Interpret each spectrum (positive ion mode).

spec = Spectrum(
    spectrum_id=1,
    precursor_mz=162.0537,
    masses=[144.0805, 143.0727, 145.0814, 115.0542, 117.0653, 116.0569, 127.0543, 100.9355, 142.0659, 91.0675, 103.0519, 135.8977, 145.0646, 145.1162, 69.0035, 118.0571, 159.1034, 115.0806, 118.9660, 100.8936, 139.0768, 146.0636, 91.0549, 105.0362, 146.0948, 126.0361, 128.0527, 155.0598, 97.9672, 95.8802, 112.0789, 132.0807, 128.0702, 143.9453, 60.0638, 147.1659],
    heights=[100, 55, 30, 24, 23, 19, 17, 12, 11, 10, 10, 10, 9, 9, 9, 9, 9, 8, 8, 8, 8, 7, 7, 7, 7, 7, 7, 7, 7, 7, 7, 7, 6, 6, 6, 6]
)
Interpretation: Best ion formula, uncertain: C9H8NO2+. This scan alone may not settle the call. Much of the strong signal is not assigned to this ion. Retention 86 s.

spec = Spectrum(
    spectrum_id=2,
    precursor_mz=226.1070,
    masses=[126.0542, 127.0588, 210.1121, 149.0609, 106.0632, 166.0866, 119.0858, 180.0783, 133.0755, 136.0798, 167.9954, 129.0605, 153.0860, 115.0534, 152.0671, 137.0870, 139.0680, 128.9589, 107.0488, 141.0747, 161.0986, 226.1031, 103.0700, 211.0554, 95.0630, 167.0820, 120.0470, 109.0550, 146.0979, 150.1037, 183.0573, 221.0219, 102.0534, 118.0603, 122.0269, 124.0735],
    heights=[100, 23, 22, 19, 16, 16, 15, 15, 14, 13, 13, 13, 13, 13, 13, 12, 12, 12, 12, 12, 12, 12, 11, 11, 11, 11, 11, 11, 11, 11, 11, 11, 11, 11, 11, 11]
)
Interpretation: Best ion formula, uncertain: C11H16NO4+. Much of the strong signal is not assigned to this ion. Retention 115 s.

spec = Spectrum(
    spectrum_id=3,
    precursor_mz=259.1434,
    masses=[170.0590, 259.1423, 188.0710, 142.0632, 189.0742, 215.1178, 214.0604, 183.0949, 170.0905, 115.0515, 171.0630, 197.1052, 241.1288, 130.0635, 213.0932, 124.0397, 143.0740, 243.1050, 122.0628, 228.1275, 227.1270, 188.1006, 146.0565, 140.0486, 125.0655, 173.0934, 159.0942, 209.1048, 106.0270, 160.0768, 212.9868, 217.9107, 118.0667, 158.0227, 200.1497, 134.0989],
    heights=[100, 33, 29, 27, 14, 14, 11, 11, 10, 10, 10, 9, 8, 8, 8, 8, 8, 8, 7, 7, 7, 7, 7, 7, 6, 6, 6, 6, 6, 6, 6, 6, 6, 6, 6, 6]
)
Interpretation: Candidate ion formulas, none certain: C15H19N2O2+, score 0.75. If right, neutral C15H18N2O2, [M+H]+. Under C15H19N2O2+: assigned ions: 215.1178 C13H15N2O+, 213.0932 C14H13O2+, 197.1052 C13H13N2+, 188.0710 C11H10NO2+, 170.0590 C11H8NO+, 160.0768 C10H10NO+, 140.0486 C10H6N+, 130.0635 C9H8N+, 124.0397 C6H6NO2+, 118.0667 C8H8N+, 115.0515 C4H7N2O2+, 106.0270 C6H4NO+. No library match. Retention 118 s.

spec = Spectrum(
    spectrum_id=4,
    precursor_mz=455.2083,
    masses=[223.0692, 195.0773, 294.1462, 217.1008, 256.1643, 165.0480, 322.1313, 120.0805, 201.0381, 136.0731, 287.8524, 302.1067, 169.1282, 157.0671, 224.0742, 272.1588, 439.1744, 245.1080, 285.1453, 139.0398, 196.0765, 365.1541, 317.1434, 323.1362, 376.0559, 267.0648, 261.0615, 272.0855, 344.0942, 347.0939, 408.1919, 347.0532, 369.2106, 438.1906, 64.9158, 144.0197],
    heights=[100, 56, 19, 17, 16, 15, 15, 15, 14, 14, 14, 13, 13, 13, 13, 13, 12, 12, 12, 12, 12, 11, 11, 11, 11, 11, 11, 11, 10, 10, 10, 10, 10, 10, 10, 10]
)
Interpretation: Neutral losses: C3H2O3 to 369.2106. No confident formula. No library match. Retention 120 s.

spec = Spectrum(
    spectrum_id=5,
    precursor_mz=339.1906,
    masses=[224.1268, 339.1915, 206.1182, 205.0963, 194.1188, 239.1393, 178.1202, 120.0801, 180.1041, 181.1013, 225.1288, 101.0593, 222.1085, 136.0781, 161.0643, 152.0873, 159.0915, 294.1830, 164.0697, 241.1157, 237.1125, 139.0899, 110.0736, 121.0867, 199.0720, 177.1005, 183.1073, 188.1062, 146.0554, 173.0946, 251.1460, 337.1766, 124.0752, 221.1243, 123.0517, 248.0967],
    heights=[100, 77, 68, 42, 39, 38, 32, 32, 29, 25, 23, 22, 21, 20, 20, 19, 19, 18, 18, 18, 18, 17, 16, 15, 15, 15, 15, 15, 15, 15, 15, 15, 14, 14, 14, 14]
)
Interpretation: Candidate ion formulas, none certain: C17H27N2O5+, score 0.31. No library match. Retention 169 s.

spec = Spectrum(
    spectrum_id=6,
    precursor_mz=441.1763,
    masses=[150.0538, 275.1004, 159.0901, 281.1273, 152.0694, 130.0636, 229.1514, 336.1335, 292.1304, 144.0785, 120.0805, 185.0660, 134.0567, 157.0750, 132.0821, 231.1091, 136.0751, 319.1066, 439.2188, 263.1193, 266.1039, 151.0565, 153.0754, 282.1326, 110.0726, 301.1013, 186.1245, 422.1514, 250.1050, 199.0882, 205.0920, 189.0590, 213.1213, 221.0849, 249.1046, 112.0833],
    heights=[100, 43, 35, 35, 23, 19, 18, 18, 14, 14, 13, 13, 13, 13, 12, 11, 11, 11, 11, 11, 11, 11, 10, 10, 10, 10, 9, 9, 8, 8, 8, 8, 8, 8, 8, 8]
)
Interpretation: Candidate ion formulas, none certain: C22H25N4O6+, score 0.16. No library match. Retention 192 s.

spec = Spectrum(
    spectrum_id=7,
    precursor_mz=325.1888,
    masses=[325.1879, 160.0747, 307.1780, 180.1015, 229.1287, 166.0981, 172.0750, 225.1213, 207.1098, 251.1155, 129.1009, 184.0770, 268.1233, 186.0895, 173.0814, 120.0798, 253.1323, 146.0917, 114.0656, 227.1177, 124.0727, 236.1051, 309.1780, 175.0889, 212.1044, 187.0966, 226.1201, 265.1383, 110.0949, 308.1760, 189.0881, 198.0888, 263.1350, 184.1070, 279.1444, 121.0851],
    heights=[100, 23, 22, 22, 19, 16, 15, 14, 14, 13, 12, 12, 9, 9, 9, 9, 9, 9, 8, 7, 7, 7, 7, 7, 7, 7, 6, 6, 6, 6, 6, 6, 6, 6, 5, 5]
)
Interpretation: Neutral losses: H2O to 307.1780. Small ions: 121.0851 C5H13O3+. Candidate ion formulas, none certain: C15H25N4O4+, score 0.16. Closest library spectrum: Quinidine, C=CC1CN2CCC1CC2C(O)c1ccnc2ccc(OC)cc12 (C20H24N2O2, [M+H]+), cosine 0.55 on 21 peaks; too weak to name it. Retention 193 s.

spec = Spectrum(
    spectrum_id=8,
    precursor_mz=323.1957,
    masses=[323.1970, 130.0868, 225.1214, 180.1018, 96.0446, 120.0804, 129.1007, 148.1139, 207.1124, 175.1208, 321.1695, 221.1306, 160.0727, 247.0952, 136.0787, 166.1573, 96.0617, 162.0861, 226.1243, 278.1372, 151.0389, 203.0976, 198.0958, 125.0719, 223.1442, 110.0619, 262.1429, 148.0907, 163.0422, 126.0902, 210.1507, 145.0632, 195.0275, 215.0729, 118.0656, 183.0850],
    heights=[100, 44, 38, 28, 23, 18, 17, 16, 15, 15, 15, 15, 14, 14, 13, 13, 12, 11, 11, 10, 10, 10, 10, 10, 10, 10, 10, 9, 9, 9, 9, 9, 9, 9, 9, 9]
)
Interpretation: Neutral losses: C2H7N to 278.1372. Small ions: 110.0619 C6H8NO+. Candidate ion formulas, none certain: C17H27N2O4+, score 0.38. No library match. Retention 199 s.

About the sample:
Organism: Homo sapiens
MS platform: maXis
Study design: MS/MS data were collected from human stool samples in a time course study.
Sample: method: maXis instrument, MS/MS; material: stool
Dataset: Human Stool Study from Human Stool
Tags: Human, Time Course, Stool
